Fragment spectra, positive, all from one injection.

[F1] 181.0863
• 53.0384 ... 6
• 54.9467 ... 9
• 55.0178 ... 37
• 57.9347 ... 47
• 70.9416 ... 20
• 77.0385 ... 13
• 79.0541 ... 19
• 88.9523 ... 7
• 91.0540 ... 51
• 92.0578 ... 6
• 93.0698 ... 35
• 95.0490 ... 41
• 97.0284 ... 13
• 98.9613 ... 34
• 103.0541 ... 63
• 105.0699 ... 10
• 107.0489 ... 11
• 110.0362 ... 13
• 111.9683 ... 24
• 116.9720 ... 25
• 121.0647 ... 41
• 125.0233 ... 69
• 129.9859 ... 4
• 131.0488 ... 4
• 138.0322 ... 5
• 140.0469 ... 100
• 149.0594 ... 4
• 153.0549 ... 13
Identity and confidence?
C10H13O3+; most likely C10H12O3 as [M+H]+. No structure assigned. Confidence 0.81. It comes off at 5.7 min.
Candidates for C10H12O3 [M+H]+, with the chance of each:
- 11% C=CCc1cc(O)c(O)c(OC)c1
- 89% other
Peaks:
- m/z 53.0384 C4H5+
- m/z 55.0178 C3H3O+
- m/z 77.0385 C6H5+
- m/z 79.0541 C6H7+
- m/z 91.0540 C7H7+ (C3H6O3 lost)
- m/z 93.0698 C7H9+ (C3H4O3 lost)
- m/z 95.0490 C6H7O+ (C4H6O2 lost)
- m/z 97.0284 C5H5O2+ (C5H8O lost)
- m/z 103.0541 C8H7+ (C2H6O3 lost)
- m/z 105.0699 C8H9+ (C2H4O3 lost)
- m/z 107.0489 C7H7O+ (C3H6O2 lost)
- m/z 110.0362 C6H6O2+•
- m/z 121.0647 C8H9O+ (C2H4O2 lost)
- m/z 125.0233 C6H5O3+ (C4H8 lost)
- m/z 140.0469 C7H8O3+•
- m/z 149.0594 C9H9O2+ (CH4O lost)
- m/z 153.0549 C8H9O3+ (C2H4 lost)

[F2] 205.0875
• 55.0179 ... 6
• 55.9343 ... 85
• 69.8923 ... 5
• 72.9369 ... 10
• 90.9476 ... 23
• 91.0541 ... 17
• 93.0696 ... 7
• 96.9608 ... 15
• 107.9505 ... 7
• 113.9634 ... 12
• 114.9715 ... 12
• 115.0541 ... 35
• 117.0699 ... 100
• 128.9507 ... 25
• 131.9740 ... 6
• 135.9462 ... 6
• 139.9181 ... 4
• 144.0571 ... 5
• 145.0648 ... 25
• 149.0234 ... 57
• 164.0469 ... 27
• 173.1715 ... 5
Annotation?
Mass differences fit C4H8 to 149.0234. Small ions: 117.0699 C9H9+, 115.0541 C9H7+, 93.0696 C7H9+, 91.0541 C7H7+, 55.0179 C3H3O+. Commonly read as 91.0541 (benzyl or tropylium), though other structures fit. No confident formula. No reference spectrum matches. It comes off at 5.8 min.

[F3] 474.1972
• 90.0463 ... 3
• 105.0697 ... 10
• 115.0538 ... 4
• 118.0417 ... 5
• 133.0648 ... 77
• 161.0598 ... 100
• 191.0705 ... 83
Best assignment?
Tentative composition C21H32NO11+. Confidence 0.51. It comes off at 5.8 min.
Peaks:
- m/z 105.0697 C8H9+
- m/z 115.0538 C9H7+
- m/z 133.0648 C9H9O+
- m/z 161.0598 C10H9O2+
- m/z 191.0705 C11H11O3+

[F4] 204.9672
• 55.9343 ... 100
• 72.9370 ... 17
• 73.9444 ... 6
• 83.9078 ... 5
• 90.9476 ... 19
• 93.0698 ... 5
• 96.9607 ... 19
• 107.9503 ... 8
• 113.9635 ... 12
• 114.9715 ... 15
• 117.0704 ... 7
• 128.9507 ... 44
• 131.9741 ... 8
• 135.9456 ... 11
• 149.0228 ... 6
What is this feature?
Reads as inorganic or metal-containing ion. Confidence 0.80. It comes off at 5.8 min.

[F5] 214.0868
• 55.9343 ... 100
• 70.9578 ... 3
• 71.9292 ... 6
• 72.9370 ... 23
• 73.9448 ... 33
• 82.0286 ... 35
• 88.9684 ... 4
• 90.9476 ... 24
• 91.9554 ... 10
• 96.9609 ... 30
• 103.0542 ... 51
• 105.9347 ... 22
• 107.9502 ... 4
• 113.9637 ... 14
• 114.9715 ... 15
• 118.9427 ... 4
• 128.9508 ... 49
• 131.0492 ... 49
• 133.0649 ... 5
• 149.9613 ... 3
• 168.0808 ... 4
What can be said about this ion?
Small ions: 103.0542 C8H7+, 82.0286 C4H4NO+. No confident formula. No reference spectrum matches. It comes off at 6.0 min.

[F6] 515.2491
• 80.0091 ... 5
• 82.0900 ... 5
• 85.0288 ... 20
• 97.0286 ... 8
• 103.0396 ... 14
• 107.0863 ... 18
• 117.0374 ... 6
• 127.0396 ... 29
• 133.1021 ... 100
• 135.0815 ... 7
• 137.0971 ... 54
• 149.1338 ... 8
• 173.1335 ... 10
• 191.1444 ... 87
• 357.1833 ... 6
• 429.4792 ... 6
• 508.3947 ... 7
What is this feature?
Composition C25H39O11+; not identified further. A better scan would help confirm this. It comes off at 6.0 min.

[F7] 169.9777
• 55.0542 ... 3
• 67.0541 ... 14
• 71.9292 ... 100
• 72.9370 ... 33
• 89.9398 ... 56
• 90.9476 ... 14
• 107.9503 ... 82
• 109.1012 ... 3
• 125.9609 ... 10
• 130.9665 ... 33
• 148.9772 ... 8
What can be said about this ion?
Reads as inorganic or metal-containing ion. Confidence 0.80. It comes off at 6.1 min.

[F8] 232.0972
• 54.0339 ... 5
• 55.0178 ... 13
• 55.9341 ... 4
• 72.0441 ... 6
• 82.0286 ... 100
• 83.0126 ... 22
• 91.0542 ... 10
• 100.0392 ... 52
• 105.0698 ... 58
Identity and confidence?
[M+H]+ of C13H13NO3, probably 2-hydroxy-1-(3-phenylpropanoyl)-2H-pyrrol-5-one, O=C1C=CC(O)N1C(=O)CCc1ccccc1. Confidence 0.72. It comes off at 6.2 min.
Candidates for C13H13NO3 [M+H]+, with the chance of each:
- 72% 2-hydroxy-1-(3-phenylpropanoyl)-2H-pyrrol-5-one, O=C1C=CC(O)N1C(=O)CCc1ccccc1
- 28% other
Peaks:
- m/z 54.0339 C3H4N+
- m/z 55.0178 C3H3O+
- m/z 72.0441 C3H6NO+
- m/z 82.0286 C4H4NO+
- m/z 83.0126 C4H3O2+
- m/z 91.0542 C7H7+ benzyl/tropylium
- m/z 100.0392 C4H6NO2+ from *N1C(=O)C=CC1O
- m/z 105.0698 C8H9+ from *CCc1ccccc1

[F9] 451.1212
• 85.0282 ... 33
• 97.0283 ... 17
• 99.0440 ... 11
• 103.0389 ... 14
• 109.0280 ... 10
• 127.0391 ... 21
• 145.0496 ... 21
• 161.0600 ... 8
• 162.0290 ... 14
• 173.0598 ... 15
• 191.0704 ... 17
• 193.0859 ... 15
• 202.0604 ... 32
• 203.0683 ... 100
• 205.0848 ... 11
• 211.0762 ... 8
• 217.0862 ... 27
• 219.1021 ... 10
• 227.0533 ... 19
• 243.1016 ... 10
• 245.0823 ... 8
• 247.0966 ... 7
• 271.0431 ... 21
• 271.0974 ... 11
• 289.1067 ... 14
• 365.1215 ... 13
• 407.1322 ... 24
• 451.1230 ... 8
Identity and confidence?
Tentative composition C19H24NaO11+. Confidence 0.61. It comes off at 6.3 min.
Peaks:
- m/z 85.0282 C4H5O2+
- m/z 97.0283 C5H5O2+
- m/z 99.0440 C5H7O2+
- m/z 103.0389 C4H7O3+
- m/z 109.0280 C6H5O2+
- m/z 127.0391 C6H7O3+
- m/z 145.0496 C6H9O4+
- m/z 161.0600 C10H9O2+
- m/z 162.0290 C7H7NaO3+•
- m/z 173.0598 C11H9O2+
- m/z 191.0704 C11H11O3+
- m/z 193.0859 C11H13O3+
- m/z 202.0604 C10H11NaO3+•
- m/z 203.0683 C10H12NaO3+
- m/z 205.0848 C12H13O3+
- m/z 217.0862 C13H13O3+
- m/z 219.1021 C13H15O3+
- m/z 227.0533 C8H12NaO6+
- m/z 243.1016 C15H15O3+
- m/z 247.0966 C14H15O4+
- m/z 271.0431 C9H12NaO8+
- m/z 289.1067 C16H17O5+
- m/z 365.1215 C16H22NaO8+ (C3H2O3 lost)
- m/z 407.1322 C18H24NaO9+ (CO2 lost)
- m/z 451.1230 C19H24NaO11+ (precursor)

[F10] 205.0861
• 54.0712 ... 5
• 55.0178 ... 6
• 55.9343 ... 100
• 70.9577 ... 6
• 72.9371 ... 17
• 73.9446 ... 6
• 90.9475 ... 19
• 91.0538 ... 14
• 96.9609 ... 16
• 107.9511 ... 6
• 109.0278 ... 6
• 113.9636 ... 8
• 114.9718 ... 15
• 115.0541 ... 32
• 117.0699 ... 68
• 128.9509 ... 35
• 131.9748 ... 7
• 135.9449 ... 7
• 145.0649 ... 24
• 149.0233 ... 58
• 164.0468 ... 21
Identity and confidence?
Tentative composition C12H13O3+. This spectrum alone may not be enough to confirm it. Confidence 0.63. It comes off at 6.3 min.
Peaks:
- m/z 55.0178 C3H3O+
- m/z 91.0538 C7H7+
- m/z 109.0278 C6H5O2+ (C6H8O lost)
- m/z 115.0541 C9H7+ (C3H6O3 lost)
- m/z 117.0699 C9H9+ (C3H4O3 lost)
- m/z 145.0649 C10H9O+ (C2H4O2 lost)
- m/z 149.0233 C8H5O3+ (C4H8 lost)
- m/z 164.0468 C9H8O3+•

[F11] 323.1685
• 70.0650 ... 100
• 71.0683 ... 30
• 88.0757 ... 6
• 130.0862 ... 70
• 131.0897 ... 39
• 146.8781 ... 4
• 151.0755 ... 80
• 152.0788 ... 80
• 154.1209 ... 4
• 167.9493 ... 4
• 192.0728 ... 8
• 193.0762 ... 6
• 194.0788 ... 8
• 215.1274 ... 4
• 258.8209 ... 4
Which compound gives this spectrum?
Small ions: 151.0755 C9H11O2+, 130.0862 C6H12NO2+, 88.0757 C4H10NO+, 70.0650 C4H8N+. Commonly read as 70.0650 (proline immonium), though other structures fit. No confident formula. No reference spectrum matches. It comes off at 6.4 min.

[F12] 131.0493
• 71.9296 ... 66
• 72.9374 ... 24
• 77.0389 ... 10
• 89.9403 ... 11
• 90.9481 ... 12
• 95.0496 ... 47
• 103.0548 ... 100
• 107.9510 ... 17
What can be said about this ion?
Composition C9H7O+; not identified further. It comes off at 6.5 min.

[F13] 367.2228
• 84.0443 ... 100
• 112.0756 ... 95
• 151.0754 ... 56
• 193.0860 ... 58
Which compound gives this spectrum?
Ranked ion formulas (unconfirmed): C19H31N2O5+ 0.88. Top candidate: [M+H]+ of C19H30N2O5. Under C19H31N2O5+: assigned ions: 193.0860 C11H13O3+, 151.0754 C9H11O2+, 112.0756 C6H10NO+, 84.0443 C4H6NO+. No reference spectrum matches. It comes off at 6.6 min.

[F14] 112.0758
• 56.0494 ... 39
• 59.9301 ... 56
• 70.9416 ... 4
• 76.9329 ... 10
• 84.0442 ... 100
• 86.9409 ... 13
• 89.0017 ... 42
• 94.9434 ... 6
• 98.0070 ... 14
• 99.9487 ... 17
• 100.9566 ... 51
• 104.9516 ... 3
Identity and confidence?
Composition C6H10NO+; not identified further. Much of the strong signal is not assigned to this ion. It comes off at 6.6 min.

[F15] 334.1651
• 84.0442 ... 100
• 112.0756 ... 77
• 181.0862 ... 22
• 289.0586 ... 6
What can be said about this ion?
Tentative composition C18H24NO5+. Confidence 0.89. It comes off at 6.7 min.
Peaks:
- m/z 84.0442 C4H6NO+
- m/z 112.0756 C6H10NO+
- m/z 181.0862 C10H13O3+

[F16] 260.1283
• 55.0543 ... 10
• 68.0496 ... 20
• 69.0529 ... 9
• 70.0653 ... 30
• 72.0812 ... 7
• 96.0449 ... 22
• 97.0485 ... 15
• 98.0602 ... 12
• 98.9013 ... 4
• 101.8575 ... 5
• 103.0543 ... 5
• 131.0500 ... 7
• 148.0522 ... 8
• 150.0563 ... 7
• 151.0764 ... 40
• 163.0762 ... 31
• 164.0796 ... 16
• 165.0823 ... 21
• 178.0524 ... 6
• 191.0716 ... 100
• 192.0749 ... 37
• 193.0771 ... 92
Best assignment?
Tentative composition C15H18NO3+. It comes off at 6.9 min.

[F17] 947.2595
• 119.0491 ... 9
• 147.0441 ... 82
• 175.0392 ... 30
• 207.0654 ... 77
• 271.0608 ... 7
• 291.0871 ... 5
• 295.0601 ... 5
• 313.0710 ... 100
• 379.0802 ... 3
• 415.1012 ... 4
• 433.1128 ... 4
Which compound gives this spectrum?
Tentative composition C47H47O21+. Confidence 0.88. It comes off at 6.9 min.
Peaks:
- m/z 119.0491 C8H7O+
- m/z 147.0441 C9H7O2+
- m/z 175.0392 C10H7O3+
- m/z 207.0654 C11H11O4+
- m/z 271.0608 C15H11O5+
- m/z 291.0871 C15H15O6+
- m/z 295.0601 C17H11O5+
- m/z 313.0710 C17H13O6+
- m/z 415.1012 C21H19O9+

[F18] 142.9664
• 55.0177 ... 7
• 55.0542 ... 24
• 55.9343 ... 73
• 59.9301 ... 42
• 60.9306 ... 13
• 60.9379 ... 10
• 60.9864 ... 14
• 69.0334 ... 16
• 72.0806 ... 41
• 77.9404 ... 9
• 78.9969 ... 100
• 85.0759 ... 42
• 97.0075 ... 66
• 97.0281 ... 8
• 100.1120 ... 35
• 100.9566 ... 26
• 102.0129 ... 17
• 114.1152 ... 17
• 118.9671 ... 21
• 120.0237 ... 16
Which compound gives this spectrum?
Mass differences fit C2H2O to 100.9566. No confident formula. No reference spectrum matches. It comes off at 7.0 min.

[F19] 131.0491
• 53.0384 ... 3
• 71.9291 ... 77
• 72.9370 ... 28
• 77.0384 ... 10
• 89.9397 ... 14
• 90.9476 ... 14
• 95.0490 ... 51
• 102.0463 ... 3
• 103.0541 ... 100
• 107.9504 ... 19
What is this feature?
Composition C9H7O+; not identified further. Much of the strong signal is not assigned to this ion. It comes off at 7.0 min.

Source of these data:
Organism: Piper
Mass spectrometer: Orbitrap ID-X
Preparation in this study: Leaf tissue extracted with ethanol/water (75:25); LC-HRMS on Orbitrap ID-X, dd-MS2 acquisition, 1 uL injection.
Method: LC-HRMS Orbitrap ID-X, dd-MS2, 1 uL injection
Extract: ethanol/water 75:25
Material: leaf
Study: Piper Plants LC-HRMS Screening
Keywords: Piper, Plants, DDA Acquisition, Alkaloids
